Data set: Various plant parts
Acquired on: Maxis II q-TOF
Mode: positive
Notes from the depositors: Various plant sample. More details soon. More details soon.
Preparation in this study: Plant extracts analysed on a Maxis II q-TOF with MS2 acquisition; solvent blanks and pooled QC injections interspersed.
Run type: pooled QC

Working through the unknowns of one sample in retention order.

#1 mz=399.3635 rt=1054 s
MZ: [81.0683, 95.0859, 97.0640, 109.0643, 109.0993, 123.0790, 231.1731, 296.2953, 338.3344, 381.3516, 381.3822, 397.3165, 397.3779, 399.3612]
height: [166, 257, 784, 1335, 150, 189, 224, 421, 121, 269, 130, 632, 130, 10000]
C28H47O+; most likely C28H46O as [M+H]+. No structure assigned. Confidence 0.77.
Candidates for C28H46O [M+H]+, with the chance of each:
  CCC(C)CCCC(C)C1CCC2C3CCC4=CC(=O)CCC4(C)C3CCC12C 0.29
  campest-4-en-3-one, CC(C)C(C)CCC(C)C1CCC2C3CCC4=CC(=O)CCC4(C)C3CCC12C 0.10
  CC(C)CCCC(C)C1CCC2C3C(C)CC4=CC(=O)CCC4(C)C3CCC12C 0.05
  something else 0.56
Peaks:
  81.0683 C6H9+
  95.0859 C7H11+
  97.0640 C6H9O+
  109.0643 C7H9O+
  109.0993 C8H13+
  123.0790 C8H11O+
  231.1731 C16H23O+ (C12H24 lost)
  381.3516 C28H45+ (H2O lost)
  399.3612 precursor

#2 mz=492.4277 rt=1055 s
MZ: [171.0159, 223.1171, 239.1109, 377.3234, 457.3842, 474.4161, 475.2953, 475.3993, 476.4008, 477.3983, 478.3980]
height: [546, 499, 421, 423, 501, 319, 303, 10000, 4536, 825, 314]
Neutral losses: NH3 to 475.3993. Candidate ion formulas, none certain: C27H58NO6+ (score 0.76, explains 66%). If C27H58NO6+: assigned ions: 475.3993 C27H55O6+, 457.3842 C27H53O5+, 377.3234 C21H45O5+, 223.1171 C9H19O6+.

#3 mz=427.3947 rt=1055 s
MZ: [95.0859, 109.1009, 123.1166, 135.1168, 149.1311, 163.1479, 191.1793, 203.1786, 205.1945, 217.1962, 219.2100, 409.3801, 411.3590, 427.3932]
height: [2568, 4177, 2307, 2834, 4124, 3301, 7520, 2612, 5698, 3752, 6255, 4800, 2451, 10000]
Composition C30H51O+; not identified further. A better scan would help confirm this. Confidence 0.92.
Peaks:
  95.0859 C7H11+
  109.1009 C8H13+
  123.1166 C9H15+
  135.1168 C10H15+
  149.1311 C11H17+
  163.1479 C12H19+
  191.1793 C14H23+
  203.1786 C15H23+
  205.1945 C15H25+
  217.1962 C16H25+
  219.2100 C16H27+
  409.3801 C30H49+ (H2O lost)
  411.3590 C29H47O+ (CH4 lost)
  427.3932 precursor

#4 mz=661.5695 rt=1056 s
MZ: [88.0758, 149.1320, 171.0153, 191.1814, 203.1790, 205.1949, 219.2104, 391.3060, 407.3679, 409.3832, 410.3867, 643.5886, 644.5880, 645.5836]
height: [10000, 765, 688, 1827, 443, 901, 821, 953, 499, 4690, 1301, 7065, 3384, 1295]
Best ion formula, uncertain: C37H77N2O7+. Another ion of the same compound would help confirm this.

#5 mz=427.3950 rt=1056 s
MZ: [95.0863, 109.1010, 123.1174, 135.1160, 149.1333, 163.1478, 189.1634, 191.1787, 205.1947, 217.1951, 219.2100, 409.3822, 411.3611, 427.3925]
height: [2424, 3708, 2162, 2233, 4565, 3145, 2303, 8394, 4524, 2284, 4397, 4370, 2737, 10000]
Composition C30H51O+; not identified further. A better scan would help confirm this. Confidence 0.97.
Peaks:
  95.0863 C7H11+
  109.1010 C8H13+
  123.1174 C9H15+
  135.1160 C10H15+
  149.1333 C11H17+
  163.1478 C12H19+
  189.1634 C14H21+
  191.1787 C14H23+
  205.1947 C15H25+
  217.1951 C16H25+
  219.2100 C16H27+
  409.3822 C30H49+ (H2O lost)
  411.3611 C29H47O+ (CH4 lost)
  427.3925 precursor

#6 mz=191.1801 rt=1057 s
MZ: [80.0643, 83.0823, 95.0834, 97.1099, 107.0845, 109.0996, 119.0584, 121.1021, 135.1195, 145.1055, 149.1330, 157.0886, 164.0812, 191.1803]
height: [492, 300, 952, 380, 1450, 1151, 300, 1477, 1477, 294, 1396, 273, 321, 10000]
Composition C14H23+; not identified further. A better scan would help confirm this. Confidence 0.97.
Peaks:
  95.0834 C7H11+ (C7H12 lost)
  107.0845 C8H11+ (C6H12 lost)
  109.0996 C8H13+ (C6H10 lost)
  121.1021 C9H13+ (C5H10 lost)
  149.1330 C11H17+ (C3H6 lost)
  191.1803 precursor

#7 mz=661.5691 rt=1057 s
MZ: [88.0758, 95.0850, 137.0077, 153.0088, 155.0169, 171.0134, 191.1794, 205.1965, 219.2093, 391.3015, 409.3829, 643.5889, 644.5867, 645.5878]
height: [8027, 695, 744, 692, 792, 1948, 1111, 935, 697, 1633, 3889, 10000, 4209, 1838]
Best ion formula, uncertain: C37H77N2O7+. Another ion of the same compound would help confirm this. Some main peaks are unassigned, so the spectrum may be mixed.

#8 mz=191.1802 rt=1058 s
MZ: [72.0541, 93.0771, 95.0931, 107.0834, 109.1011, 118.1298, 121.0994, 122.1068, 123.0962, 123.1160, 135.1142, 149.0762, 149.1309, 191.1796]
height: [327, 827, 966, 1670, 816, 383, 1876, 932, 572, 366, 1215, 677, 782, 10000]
Best ion formula, uncertain: C14H23+.

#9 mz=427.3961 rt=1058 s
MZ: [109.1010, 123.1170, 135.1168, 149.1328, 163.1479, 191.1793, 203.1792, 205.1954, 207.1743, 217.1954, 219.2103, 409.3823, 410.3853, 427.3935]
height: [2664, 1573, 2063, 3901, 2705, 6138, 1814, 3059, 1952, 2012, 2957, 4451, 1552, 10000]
Composition C30H51O+; not identified further. A better scan would help confirm this. Confidence 0.98.
Peaks:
  109.1010 C8H13+
  123.1170 C9H15+
  135.1168 C10H15+
  149.1328 C11H17+
  163.1479 C12H19+
  191.1793 C14H23+
  203.1792 C15H23+
  205.1954 C15H25+
  207.1743 C14H23O+
  217.1954 C16H25+
  219.2103 C16H27+
  409.3823 C30H49+ (H2O lost)
  427.3935 precursor

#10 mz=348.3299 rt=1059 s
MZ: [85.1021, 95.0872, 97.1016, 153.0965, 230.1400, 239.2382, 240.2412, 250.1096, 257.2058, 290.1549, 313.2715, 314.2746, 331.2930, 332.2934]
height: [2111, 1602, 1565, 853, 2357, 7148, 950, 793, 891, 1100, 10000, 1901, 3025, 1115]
Small ions: 97.1016 C7H13+, 95.0872 C7H11+, 85.1021 C6H13+.

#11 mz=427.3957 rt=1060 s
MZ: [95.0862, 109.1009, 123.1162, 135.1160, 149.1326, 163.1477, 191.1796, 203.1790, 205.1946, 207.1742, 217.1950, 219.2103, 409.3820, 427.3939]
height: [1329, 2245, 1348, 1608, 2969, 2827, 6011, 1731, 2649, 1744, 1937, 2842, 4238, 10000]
Composition C30H51O+; not identified further. A better scan would help confirm this. Confidence 0.98.
Peaks:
  95.0862 C7H11+
  109.1009 C8H13+
  123.1162 C9H15+
  135.1160 C10H15+
  149.1326 C11H17+
  163.1477 C12H19+
  191.1796 C14H23+
  203.1790 C15H23+
  205.1946 C15H25+
  207.1742 C14H23O+
  217.1950 C16H25+
  219.2103 C16H27+
  409.3820 C30H49+ (H2O lost)
  427.3939 precursor

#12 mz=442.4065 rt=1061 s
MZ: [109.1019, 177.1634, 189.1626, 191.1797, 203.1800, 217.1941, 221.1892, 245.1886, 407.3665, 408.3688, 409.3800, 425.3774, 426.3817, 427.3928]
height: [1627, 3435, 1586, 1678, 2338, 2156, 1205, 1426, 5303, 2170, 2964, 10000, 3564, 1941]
C30H52NO+; most likely C30H48O as [M+NH4]+. No structure assigned. A better scan would help confirm this. Confidence 0.78.
Peaks:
  109.1019 C8H13+
  177.1634 C13H21+
  189.1626 C14H21+
  191.1797 C14H23+
  203.1800 C15H23+
  217.1941 C16H25+
  221.1892 C15H25O+
  245.1886 C17H25O+ (C13H27N lost)
  407.3665 C30H47+ (H2O + NH3 lost)
  425.3774 C30H49O+ (NH3 lost)

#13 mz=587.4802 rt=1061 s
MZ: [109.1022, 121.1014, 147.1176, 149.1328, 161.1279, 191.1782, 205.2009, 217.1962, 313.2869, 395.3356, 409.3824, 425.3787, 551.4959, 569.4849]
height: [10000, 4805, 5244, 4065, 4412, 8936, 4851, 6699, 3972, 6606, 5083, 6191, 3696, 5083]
Small ions: 149.1328 C11H17+, 109.1022 C8H13+.

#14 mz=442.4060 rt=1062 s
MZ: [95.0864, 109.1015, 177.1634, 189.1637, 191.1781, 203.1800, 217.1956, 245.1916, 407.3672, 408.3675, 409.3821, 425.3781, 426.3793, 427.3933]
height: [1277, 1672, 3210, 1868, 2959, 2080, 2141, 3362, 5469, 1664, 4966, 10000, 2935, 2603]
C30H52NO+; most likely C30H48O as [M+NH4]+. No structure assigned. A better scan would help confirm this. Confidence 0.75.
Peaks:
  95.0864 C7H11+
  109.1015 C8H13+
  177.1634 C13H21+
  189.1637 C14H21+
  191.1781 C14H23+
  203.1800 C15H23+
  217.1956 C16H25+
  245.1916 C17H25O+ (C13H27N lost)
  407.3672 C30H47+ (H2O + NH3 lost)
  425.3781 C30H49O+ (NH3 lost)

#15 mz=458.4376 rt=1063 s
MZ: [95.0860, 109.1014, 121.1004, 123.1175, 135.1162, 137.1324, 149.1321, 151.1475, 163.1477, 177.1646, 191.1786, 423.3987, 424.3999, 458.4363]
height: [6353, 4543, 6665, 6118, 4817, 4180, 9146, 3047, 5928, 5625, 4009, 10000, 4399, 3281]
C31H56NO+; most likely C31H52O as [M+NH4]+. No structure assigned. A better scan would help confirm this. Confidence 0.81.
Peaks:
  95.0860 C7H11+
  109.1014 C8H13+
  121.1004 C9H13+
  123.1175 C9H15+
  135.1162 C10H15+
  137.1324 C10H17+
  149.1321 C11H17+
  151.1475 C11H19+
  163.1477 C12H19+
  177.1646 C13H21+
  191.1786 C14H23+
  423.3987 C31H51+ (H2O + NH3 lost)
  458.4363 precursor

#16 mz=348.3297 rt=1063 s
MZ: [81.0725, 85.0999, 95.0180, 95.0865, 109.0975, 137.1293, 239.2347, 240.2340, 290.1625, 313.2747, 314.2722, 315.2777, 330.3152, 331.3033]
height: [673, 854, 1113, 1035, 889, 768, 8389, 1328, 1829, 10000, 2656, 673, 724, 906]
Candidate ion formulas, none certain: C23H42NO+ (score 0.69, explains 47%). The first would be C23H41NO as [M+H]+. If C23H42NO+: main product ions: 330.3152 C23H40N+, 240.2340 C15H30NO+, 239.2347 C16H31O+, 95.0865 C7H11+, 85.0999 C6H13+.

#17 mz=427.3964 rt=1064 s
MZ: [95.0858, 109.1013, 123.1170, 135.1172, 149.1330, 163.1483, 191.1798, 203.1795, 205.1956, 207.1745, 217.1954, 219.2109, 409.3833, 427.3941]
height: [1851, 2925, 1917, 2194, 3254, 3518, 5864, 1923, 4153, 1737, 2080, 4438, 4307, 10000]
Composition C30H51O+; not identified further. A better scan would help confirm this. Confidence 0.98.
Peaks:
  95.0858 C7H11+
  109.1013 C8H13+
  123.1170 C9H15+
  135.1172 C10H15+
  149.1330 C11H17+
  163.1483 C12H19+
  191.1798 C14H23+
  203.1795 C15H23+
  205.1956 C15H25+
  207.1745 C14H23O+
  217.1954 C16H25+
  219.2109 C16H27+
  409.3833 C30H49+ (H2O lost)
  427.3941 precursor

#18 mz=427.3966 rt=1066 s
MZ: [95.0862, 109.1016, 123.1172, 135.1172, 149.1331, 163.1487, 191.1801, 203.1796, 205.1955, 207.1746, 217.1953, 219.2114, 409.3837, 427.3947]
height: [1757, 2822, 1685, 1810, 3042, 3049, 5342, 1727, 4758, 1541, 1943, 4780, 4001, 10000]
Composition C30H51O+; not identified further. A better scan would help confirm this. Confidence 0.98.
Peaks:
  95.0862 C7H11+
  109.1016 C8H13+
  123.1172 C9H15+
  135.1172 C10H15+
  149.1331 C11H17+
  163.1487 C12H19+
  191.1801 C14H23+
  203.1796 C15H23+
  205.1955 C15H25+
  207.1746 C14H23O+
  217.1953 C16H25+
  219.2114 C16H27+
  409.3837 C30H49+ (H2O lost)
  427.3947 precursor

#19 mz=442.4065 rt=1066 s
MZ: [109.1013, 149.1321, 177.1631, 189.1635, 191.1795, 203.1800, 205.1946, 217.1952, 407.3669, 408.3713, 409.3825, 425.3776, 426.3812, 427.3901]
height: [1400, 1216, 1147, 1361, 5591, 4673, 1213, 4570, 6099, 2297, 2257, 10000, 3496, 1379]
Neutral losses: NH3 to 425.3776, H2O + NH3 to 407.3669. Candidate ion formulas, none certain: C30H52NO+ (score 0.84, explains 100%). The first would be C30H51NO as [M+H]+. If C30H52NO+: peaks explained: 425.3776 C30H49O+, 407.3669 C30H47+, 217.1952 C16H25+, 205.1946 C15H25+, 203.1800 C15H23+, 191.1795 C14H23+, 189.1635 C14H21+, 177.1631 C13H21+, 149.1321 C11H17+, 109.1013 C8H13+.

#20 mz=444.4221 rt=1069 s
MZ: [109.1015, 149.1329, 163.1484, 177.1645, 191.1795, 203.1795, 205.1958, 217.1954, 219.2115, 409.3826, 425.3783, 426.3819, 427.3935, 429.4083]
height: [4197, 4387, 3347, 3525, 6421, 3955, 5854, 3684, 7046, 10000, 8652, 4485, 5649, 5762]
C30H54NO+; most likely C30H50O as [M+NH4]+. No structure assigned. Confidence 0.77.
Peaks:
  109.1015 C8H13+
  149.1329 C11H17+
  163.1484 C12H19+
  177.1645 C13H21+
  191.1795 C14H23+
  203.1795 C15H23+
  205.1958 C15H25+
  217.1954 C16H25+
  219.2115 C16H27+
  409.3826 C30H49+ (H2O + NH3 lost)
  427.3935 C30H51O+ (NH3 lost)

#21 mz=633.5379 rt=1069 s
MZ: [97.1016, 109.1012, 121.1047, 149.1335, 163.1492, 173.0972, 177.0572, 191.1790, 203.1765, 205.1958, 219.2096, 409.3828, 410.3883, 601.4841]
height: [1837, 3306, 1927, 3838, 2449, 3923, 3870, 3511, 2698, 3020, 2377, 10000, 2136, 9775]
Best ion formula, uncertain: C40H73O5+. A better scan would help confirm this.

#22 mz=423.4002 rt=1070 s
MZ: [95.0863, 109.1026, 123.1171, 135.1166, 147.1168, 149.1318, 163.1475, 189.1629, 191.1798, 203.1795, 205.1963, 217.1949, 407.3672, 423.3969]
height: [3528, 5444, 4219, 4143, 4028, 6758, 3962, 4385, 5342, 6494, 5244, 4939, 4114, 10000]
Best ion formula, uncertain: C31H51+. A better scan would help confirm this. Confidence 0.80.
Peaks:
  95.0863 C7H11+
  109.1026 C8H13+
  123.1171 C9H15+
  135.1166 C10H15+
  147.1168 C11H15+
  149.1318 C11H17+
  163.1475 C12H19+
  189.1629 C14H21+
  191.1798 C14H23+
  203.1795 C15H23+
  205.1963 C15H25+
  217.1949 C16H25+
  407.3672 C30H47+ (CH4 lost)
  423.3969 precursor

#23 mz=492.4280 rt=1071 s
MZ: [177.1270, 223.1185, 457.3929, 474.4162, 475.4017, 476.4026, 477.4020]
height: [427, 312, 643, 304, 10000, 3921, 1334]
Neutral losses: NH3 to 475.4017. Candidate ion formulas, none certain: C27H58NO6+ (score 0.78, explains 87%). If C27H58NO6+: fragment formulas: 475.4017 C27H55O6+, 457.3929 C27H53O5+, 177.1270 C12H17O+.

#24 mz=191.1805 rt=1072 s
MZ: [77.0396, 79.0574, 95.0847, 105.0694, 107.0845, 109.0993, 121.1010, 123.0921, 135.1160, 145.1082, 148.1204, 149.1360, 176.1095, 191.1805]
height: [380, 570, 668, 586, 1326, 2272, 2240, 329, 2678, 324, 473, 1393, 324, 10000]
Best ion formula, uncertain: C14H23+. Confidence 0.88.
Peaks:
  77.0396 C6H5+ (C8H18 lost)
  95.0847 C7H11+ (C7H12 lost)
  105.0694 C8H9+ (C6H14 lost)
  107.0845 C8H11+ (C6H12 lost)
  109.0993 C8H13+ (C6H10 lost)
  121.1010 C9H13+ (C5H10 lost)
  135.1160 C10H15+ (C4H8 lost)
  191.1805 precursor

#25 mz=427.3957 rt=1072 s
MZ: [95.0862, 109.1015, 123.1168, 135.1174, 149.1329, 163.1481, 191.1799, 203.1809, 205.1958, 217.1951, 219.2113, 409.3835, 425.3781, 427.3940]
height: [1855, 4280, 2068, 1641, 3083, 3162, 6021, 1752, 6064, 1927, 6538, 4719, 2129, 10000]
Best ion formula, uncertain: C30H51O+. A better scan would help confirm this. Confidence 0.85.
Peaks:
  95.0862 C7H11+
  109.1015 C8H13+
  123.1168 C9H15+
  135.1174 C10H15+
  149.1329 C11H17+
  163.1481 C12H19+
  191.1799 C14H23+
  203.1809 C15H23+
  205.1958 C15H25+
  217.1951 C16H25+
  219.2113 C16H27+
  409.3835 C30H49+ (H2O lost)
  427.3940 precursor

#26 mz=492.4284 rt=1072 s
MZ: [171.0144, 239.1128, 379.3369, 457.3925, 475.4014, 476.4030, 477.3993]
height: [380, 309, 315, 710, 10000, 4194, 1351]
Neutral losses: NH3 to 475.4014. Candidate ion formulas, none certain: C27H58NO6+ (score 0.66, explains 82%). If C27H58NO6+: peaks explained: 475.4014 C27H55O6+, 457.3925 C27H53O5+.

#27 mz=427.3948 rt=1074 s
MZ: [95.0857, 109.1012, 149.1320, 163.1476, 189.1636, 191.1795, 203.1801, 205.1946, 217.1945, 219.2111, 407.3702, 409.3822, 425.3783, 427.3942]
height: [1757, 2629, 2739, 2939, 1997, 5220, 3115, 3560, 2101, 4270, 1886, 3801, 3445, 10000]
Composition C30H51O+; not identified further. A better scan would help confirm this. Confidence 0.97.
Peaks:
  95.0857 C7H11+
  109.1012 C8H13+
  149.1320 C11H17+
  163.1476 C12H19+
  189.1636 C14H21+
  191.1795 C14H23+
  203.1801 C15H23+
  205.1946 C15H25+
  217.1945 C16H25+
  219.2111 C16H27+
  409.3822 C30H49+ (H2O lost)
  427.3942 precursor

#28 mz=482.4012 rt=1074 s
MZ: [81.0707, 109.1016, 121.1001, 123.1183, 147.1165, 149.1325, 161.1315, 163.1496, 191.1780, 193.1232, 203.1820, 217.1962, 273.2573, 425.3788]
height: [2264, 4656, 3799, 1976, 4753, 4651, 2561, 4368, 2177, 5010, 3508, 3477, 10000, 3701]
C32H52NO2+; most likely C32H48O2 as [M+NH4]+. No structure assigned. Confidence 0.81.
Peaks:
  81.0707 C6H9+
  109.1016 C8H13+
  121.1001 C9H13+
  123.1183 C9H15+
  147.1165 C11H15+
  149.1325 C11H17+
  161.1315 C12H17+
  163.1496 C12H19+
  191.1780 C14H23+
  193.1232 C12H17O2+
  217.1962 C16H25+
  273.2573 C20H33+
  425.3788 C30H49O+ (C2H3NO lost)

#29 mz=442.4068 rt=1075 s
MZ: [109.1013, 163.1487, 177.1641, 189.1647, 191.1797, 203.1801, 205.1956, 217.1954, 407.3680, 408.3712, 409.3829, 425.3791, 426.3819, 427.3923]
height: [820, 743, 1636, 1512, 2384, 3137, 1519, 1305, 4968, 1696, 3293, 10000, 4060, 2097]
Best ion formula, uncertain: C31H53O+. The selected precursor is its M+1 isotope peak. Confidence 0.54.
